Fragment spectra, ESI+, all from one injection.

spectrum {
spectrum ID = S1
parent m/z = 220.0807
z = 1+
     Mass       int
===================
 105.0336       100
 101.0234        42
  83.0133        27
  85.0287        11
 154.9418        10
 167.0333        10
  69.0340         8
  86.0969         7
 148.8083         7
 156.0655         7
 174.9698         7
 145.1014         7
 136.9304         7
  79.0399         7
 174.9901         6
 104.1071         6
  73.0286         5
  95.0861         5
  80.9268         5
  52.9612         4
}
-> Ion formula probably C8H14NO6+. Confidence 0.79. RT 2.1 min.
Peak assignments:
  69.0340 C4H5O+
  73.0286 C3H5O2+
  79.0399 C2H7O3+
  83.0133 C4H3O2+
  85.0287 C4H5O2+
  86.0969 C5H12N+
  95.0861 C7H11+
  101.0234 C4H5O3+
  104.1071 C5H14NO+
  105.0336 C7H5O+
  156.0655 C7H10NO3+
  167.0333 C8H7O4+

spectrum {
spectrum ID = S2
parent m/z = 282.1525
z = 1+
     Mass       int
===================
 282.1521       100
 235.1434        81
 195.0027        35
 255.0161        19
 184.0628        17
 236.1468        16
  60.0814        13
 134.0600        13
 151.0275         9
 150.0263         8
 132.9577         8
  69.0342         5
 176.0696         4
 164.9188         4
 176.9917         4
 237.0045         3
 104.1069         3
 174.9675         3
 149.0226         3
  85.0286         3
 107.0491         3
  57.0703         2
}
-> Small ions: 69.0342 C4H5O+, 60.0814 C3H10N+. RT 2.2 min.

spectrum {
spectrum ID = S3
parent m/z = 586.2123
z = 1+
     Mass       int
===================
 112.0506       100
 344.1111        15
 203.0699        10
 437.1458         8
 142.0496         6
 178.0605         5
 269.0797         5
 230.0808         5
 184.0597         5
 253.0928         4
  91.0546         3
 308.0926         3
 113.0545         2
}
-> Small ions: 142.0496 C6H8NO3+, 112.0506 C4H6N3O+. RT 7.6 min.

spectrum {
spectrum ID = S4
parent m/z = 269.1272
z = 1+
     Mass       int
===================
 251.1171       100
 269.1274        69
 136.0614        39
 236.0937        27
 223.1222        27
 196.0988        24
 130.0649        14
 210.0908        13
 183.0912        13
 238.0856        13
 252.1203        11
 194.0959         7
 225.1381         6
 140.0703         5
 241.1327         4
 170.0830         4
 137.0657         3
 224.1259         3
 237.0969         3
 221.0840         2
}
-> C16H17N2O2+; most likely C16H16N2O2 as [M+H]+. No structure assigned. Confidence 0.86. RT 1.7 min.
Structure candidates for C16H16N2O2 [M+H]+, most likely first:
  Rugulovasine B, CNC1Cc2c[nH]c3cccc(c23)C12C=C(C)C(=O)O2 0.48
  CC1=CC2(O)c3cccc4[nH]cc(c34)CC2N(C)C1=O 0.17
  other 0.35
Peak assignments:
  130.0649 C9H8N+
  140.0703 C7H10NO2+
  183.0912 C12H11N2+
  194.0959 C14H12N+
  196.0988 C13H12N2+•
  210.0908 C14H12NO+
  223.1222 C15H15N2+
  225.1381 C15H17N2+
  236.0937 C15H12N2O+•
  238.0856 C15H12NO2+
  241.1327 C15H17N2O+
  251.1171 C16H15N2O+
  269.1274 C16H17N2O2+ (precursor)

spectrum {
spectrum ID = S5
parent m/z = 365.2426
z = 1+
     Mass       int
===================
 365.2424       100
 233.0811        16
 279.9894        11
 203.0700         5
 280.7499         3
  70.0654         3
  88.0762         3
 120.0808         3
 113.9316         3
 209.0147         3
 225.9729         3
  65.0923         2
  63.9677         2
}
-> Ion formula probably C20H33N2O4+. A better scan would help confirm this. RT 7.6 min.

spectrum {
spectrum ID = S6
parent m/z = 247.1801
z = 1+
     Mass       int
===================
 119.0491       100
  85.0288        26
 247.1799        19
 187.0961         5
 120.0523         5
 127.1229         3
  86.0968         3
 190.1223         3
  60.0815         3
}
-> Ion formula probably C15H23N2O+. Confidence 0.78. RT 1.7 min.
Peak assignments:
  119.0491 C8H7O+
  247.1799 C15H23N2O+ (precursor)

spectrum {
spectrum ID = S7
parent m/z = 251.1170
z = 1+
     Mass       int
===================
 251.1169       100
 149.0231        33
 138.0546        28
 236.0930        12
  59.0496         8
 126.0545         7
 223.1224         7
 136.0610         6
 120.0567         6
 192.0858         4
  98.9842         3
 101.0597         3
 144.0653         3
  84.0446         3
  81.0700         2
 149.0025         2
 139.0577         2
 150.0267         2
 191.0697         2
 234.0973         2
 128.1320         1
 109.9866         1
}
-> Ion formula probably C16H15N2O+. This ion alone may not settle the call. RT 1.8 min.

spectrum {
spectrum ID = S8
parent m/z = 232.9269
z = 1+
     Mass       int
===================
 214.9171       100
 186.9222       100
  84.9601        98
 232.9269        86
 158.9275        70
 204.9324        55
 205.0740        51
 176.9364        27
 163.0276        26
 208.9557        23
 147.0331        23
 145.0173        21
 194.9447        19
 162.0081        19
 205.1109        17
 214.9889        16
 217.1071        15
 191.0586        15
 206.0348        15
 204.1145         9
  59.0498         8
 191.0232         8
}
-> Mass differences fit H2O to 214.9171, CO to 204.9324, CH2O2 to 186.9222, C2H2O3 to 158.9275. RT 1.2 min.

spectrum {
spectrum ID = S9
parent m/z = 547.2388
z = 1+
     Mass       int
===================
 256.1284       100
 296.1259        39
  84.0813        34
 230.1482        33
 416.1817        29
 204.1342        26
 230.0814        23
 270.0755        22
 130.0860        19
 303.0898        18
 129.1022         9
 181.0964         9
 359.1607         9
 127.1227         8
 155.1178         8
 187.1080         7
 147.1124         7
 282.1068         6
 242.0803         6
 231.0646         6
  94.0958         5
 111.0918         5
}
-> Small ions: 155.1178 C8H15N2O+, 147.1124 C6H15N2O2+, 129.1022 C6H13N2O+, 127.1227 C7H15N2+, 84.0813 C5H10N+. Often a marker: 84.0813 (lysine or pipecolate immonium); isomers are possible. RT 7.5 min.

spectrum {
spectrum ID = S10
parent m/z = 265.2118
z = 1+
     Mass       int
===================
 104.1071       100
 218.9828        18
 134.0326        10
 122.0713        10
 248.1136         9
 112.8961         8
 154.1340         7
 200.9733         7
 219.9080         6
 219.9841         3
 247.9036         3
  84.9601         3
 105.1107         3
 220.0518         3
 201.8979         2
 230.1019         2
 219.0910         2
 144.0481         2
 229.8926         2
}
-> Small ions: 122.0713 C6H8N3+, 104.1071 C5H14NO+. Often a marker: 104.1071 (choline); isomers are possible. RT 1.4 min.

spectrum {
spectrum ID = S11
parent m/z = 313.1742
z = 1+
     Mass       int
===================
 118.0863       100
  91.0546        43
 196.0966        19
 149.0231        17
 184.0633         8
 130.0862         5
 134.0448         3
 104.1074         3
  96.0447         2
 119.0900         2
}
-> Candidate ion formulas, none certain: C15H25N2O5+ (89% of fragment height). The first would be C15H24N2O5 as [M+H]+. If C15H25N2O5+: assigned ions: 196.0966 C10H14NO3+, 149.0231 C8H5O3+, 130.0862 C6H12NO2+, 118.0863 C5H12NO2+, 91.0546 C7H7+. RT 1.5 min.

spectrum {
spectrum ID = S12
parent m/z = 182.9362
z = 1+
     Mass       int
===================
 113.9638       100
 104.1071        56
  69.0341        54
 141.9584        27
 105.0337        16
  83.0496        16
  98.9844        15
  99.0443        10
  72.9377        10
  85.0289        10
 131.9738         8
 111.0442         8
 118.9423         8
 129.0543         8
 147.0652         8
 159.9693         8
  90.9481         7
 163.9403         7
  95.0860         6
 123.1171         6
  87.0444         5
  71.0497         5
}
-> Unknown. RT 2.4 min.

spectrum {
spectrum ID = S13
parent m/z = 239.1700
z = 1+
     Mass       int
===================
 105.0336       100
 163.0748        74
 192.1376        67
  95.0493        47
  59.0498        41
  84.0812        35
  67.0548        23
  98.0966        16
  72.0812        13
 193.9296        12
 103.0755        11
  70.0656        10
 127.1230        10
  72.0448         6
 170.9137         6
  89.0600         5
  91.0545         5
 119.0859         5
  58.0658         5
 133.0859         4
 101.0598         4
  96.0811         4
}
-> Small ions: 72.0812 C4H10N+. RT 3.2 min.

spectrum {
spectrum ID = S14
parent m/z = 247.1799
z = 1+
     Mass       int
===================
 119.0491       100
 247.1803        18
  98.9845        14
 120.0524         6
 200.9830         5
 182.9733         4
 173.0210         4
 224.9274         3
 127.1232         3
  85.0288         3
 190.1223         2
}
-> C15H23N2O+; most likely C15H22N2O as [M+H]+. No structure assigned. Likely class: Benzene and substituted derivatives. Confidence 0.71. RT 2.9 min.
Peak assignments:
  119.0491 C8H7O+
  247.1803 C15H23N2O+ (precursor)

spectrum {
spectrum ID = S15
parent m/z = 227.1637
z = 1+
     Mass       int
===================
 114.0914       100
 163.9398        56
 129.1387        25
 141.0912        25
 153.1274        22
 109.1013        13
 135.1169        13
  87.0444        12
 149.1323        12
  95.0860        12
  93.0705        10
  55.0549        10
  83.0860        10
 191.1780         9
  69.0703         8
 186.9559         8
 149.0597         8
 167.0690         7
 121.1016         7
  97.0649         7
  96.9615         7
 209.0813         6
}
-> C13H23O3+; most likely C13H22O3 as [M+H]+. No structure assigned. Some main peaks are unassigned, so the spectrum may be mixed. RT 3.8 min.

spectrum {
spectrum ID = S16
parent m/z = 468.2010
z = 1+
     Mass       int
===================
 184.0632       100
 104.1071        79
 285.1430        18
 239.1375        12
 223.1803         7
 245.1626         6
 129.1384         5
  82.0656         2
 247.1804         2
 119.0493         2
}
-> Small ions: 129.1384 C7H17N2+, 104.1071 C5H14NO+. Often a marker: 104.1071 (choline); isomers are possible. RT 1.7 min.

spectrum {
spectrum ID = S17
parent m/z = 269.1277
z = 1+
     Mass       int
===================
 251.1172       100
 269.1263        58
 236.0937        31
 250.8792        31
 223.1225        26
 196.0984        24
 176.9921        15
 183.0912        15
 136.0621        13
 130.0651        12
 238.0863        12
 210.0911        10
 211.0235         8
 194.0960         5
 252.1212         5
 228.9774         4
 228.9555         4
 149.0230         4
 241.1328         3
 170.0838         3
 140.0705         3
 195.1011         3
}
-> Mass differences fit H2O to 251.1172, CH5N to 238.0863, CH2O2 to 223.1225. Small ions: 130.0651 C9H8N+. RT 2.4 min.

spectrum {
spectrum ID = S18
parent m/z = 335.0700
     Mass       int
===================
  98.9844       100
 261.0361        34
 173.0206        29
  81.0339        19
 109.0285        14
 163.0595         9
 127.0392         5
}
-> Small ions: 127.0392 C6H7O3+, 109.0285 C6H5O2+, 81.0339 C5H5O+. RT 2.4 min.

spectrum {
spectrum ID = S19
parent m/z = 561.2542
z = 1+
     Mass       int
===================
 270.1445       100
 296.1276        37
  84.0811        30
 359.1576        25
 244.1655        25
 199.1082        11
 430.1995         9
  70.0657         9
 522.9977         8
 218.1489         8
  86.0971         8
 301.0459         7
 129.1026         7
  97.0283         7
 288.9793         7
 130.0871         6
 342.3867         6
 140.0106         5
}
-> Small ions: 129.1026 C6H13N2O+, 97.0283 C5H5O2+, 86.0971 C5H12N+, 84.0811 C5H10N+, 70.0657 C4H8N+. Often a marker: 84.0811 (lysine or pipecolate immonium); isomers are possible. RT 7.6 min.

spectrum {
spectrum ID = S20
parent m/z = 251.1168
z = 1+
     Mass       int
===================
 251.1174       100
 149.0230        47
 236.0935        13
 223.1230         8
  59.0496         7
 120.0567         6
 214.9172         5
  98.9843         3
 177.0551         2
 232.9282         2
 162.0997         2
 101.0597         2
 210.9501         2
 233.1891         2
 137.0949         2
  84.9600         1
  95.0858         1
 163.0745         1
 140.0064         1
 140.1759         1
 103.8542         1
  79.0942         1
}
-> Composition C16H15N2O+; not identified further. This ion alone may not settle the call. RT 6.8 min.

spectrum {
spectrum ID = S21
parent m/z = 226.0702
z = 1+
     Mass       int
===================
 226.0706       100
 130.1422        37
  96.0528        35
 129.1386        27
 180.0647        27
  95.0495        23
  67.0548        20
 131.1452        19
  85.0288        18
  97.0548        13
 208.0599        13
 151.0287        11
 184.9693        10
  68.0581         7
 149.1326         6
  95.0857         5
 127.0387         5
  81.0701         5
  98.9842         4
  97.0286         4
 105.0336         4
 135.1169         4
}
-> Ion formula probably C10H12NO5+. RT 2.5 min.

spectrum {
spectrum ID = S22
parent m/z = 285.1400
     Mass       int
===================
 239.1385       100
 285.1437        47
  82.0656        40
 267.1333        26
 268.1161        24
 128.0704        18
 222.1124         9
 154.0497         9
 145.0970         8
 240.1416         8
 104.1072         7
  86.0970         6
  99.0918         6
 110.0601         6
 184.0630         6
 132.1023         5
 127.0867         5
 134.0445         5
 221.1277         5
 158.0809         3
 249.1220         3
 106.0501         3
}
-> Small ions: 145.0970 C6H13N2O2+, 132.1023 C6H14NO2+, 127.0867 C6H11N2O+, 110.0601 C6H8NO+, 104.1072 C5H14NO+, 99.0918 C5H11N2+, 86.0970 C5H12N+, 82.0656 C5H8N+. RT 1.6 min.

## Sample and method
Listed for the study as a whole: Bacteria, Fungi
Mass spectrometer: Q Exactive Plus
Preparation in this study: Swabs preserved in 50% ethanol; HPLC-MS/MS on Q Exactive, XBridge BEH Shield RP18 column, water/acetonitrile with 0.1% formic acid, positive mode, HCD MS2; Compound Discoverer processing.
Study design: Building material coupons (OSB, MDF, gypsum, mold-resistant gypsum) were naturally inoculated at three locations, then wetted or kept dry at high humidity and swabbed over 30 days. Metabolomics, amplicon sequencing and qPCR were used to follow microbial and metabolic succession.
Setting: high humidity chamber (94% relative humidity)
Material: building material coupon swab
Project: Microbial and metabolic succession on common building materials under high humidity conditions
